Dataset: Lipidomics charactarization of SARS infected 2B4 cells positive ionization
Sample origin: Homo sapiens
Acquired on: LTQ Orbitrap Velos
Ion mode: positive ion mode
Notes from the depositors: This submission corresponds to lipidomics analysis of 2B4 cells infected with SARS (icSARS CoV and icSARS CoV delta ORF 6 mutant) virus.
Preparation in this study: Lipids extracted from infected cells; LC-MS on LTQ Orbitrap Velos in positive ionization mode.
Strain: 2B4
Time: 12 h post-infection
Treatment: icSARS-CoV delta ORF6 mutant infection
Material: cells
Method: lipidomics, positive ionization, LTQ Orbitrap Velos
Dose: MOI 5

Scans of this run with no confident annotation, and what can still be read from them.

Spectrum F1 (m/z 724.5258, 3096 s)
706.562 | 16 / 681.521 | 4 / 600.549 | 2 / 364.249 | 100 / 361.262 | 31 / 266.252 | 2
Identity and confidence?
The ion is C41H75NO7P+. This scan alone may not settle the call.
Fragment ions: 361.262 C22H35NO3+•; 364.249 C21H34NO4+

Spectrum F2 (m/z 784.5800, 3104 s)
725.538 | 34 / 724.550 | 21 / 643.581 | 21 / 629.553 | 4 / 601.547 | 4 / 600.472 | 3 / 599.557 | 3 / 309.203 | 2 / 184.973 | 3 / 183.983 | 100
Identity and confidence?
Tentative composition C44H83NO8P+. This scan alone may not settle the call. Much of the strong signal is not assigned to this ion.

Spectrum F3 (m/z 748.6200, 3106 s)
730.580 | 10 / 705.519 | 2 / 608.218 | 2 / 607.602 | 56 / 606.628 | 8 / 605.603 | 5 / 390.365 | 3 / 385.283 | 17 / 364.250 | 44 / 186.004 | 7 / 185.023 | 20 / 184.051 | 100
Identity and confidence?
Probably PE O-37:0, C42H86NO7P, as [M+H]+. This scan alone may not settle the call.
Fragment ions: 364.250 C21H34NO4+; 607.602 C40H79O3+

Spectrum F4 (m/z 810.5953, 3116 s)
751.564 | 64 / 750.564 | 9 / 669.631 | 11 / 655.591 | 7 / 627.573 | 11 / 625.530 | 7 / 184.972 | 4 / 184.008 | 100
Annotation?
Tentative composition C46H85NO8P+. This scan alone may not settle the call.

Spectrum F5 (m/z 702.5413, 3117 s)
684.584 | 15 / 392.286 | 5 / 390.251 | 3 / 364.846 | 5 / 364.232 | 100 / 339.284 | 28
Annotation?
Tentative composition C39H77NO7P+.

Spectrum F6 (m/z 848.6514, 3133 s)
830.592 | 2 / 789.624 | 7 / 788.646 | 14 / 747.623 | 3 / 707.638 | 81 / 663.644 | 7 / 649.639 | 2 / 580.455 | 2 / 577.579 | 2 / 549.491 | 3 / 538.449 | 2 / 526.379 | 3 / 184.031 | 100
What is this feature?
Tentative composition C50H91NO7P+.
Fragment ions: 663.644 C47H83O+; 788.646 C49H89O5P+•

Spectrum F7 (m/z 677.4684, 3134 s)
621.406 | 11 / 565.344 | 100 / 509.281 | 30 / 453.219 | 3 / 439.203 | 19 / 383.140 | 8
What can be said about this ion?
Tentative composition C43H66O4P+.
Fragment ions: 383.140 C22H24O4P+; 439.203 C26H32O4P+; 509.281 C31H42O4P+; 565.344 C35H50O4P+; 621.406 C39H58O4P+

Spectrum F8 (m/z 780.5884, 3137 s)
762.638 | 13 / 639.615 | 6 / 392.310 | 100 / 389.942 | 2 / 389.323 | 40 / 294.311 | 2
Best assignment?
Tentative composition C45H83NO7P+.
